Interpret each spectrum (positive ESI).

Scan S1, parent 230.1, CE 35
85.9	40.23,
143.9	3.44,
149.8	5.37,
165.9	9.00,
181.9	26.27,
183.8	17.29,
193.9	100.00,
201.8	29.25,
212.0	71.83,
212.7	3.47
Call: Ion formula probably C10H16NO5+. The call may need more than this one scan. It comes off at 4461 s.

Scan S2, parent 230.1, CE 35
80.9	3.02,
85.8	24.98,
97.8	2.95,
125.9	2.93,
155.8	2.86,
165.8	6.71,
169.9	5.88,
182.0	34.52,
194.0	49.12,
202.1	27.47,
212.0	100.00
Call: Ion formula probably C10H16NO5+. The call may need more than this one scan. It comes off at 4568 s.

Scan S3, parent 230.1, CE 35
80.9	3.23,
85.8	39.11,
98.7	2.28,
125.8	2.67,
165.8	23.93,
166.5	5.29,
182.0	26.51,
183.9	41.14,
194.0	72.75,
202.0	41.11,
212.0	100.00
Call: Ion formula probably C10H16NO5+. The call may need more than this one scan. It comes off at 4531 s.

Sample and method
Source given for the study: Solanum lycopersicum
MS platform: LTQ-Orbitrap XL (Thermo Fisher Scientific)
Run details: isolate: KTP001; dev stage: stage 3 fruit; organism: Solanum lycopersicum; tissue: fruit
Project: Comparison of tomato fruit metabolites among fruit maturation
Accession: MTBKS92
